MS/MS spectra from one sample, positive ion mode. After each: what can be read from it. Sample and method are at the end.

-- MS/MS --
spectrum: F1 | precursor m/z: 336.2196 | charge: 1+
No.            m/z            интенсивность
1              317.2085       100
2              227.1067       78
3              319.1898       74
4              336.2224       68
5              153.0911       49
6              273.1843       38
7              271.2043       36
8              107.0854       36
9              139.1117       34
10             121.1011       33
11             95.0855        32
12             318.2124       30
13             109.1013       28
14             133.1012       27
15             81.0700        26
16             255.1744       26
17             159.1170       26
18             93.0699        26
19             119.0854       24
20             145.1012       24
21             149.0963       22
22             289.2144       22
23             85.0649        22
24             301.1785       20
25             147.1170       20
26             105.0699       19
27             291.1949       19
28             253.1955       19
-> By mass alone: 159.1170 C12H15+, 147.1170 C11H15+, 145.1012 C11H13+, 133.1012 C10H13+, 121.1011 C9H13+, 119.0854 C9H11+, 109.1013 C8H13+, 107.0854 C8H11+, 105.0699 C8H9+, 95.0855 C7H11+, 93.0699 C7H9+, 85.0649 C5H9O+, 81.0700 C6H9+. No formula scored well. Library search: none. tR 4.1 min.

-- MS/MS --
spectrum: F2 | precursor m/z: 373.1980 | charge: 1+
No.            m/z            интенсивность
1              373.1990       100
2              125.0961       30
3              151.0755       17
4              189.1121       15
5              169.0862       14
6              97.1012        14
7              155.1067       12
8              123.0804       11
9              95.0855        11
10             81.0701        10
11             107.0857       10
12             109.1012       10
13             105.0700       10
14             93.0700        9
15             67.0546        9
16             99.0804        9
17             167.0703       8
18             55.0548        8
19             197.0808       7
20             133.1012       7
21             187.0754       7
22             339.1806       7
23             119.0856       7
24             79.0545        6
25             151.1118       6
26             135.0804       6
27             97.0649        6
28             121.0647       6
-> Ion formula probably C20H30NaO5+. tR 4.1 min.
Peak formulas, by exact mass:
- 55.0548 C4H7+
- 67.0546 C5H7+
- 79.0545 C6H7+
- 81.0701 C6H9+
- 93.0700 C7H9+
- 95.0855 C7H11+
- 97.0649 C6H9O+
- 97.1012 C7H13+
- 99.0804 C6H11O+
- 105.0700 C8H9+
- 107.0857 C8H11+
- 109.1012 C8H13+
- 119.0856 C9H11+
- 121.0647 C8H9O+
- 123.0804 C8H11O+
- 125.0961 C8H13O+
- 133.1012 C10H13+
- 135.0804 C9H11O+
- 151.0755 C9H11O2+
- 151.1118 C10H15O+
- 155.1067 C9H15O2+
- 167.0703 C9H11O3+
- 169.0862 C9H13O3+
- 187.0754 C12H11O2+
- 189.1121 C9H17O4+
- 197.0808 C10H13O4+
- 373.1990 C20H30NaO5+ (precursor)

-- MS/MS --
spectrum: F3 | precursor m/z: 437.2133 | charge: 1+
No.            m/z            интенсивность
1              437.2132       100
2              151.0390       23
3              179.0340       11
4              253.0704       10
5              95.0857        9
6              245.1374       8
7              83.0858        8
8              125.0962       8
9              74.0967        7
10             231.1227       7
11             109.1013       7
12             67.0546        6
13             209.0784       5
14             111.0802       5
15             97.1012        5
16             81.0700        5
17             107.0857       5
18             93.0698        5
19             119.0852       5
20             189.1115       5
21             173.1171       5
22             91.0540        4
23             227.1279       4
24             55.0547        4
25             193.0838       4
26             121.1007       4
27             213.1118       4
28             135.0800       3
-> By mass alone: 125.0962 C8H13O+, 121.1007 C9H13+, 119.0852 C9H11+, 109.1013 C8H13+, 107.0857 C8H11+, 97.1012 C7H13+, 95.0857 C7H11+, 93.0698 C7H9+, 91.0540 C7H7+, 83.0858 C6H11+, 81.0700 C6H9+, 74.0967 C4H12N+, 67.0546 C5H7+, 55.0547 C4H7+. No formula scored well. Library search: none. tR 4.1 min.

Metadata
Organism or sample type: Mus musculus
Instrument: Q Exactive
Preparation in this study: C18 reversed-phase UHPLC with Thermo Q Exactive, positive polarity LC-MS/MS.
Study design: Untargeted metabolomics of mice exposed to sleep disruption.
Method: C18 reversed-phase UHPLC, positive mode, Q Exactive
Strain: C57BL/6N
Treatment: sleep disruption (group not specified)
Dataset: ONR MouseStudy
Keywords: Sleep disruption
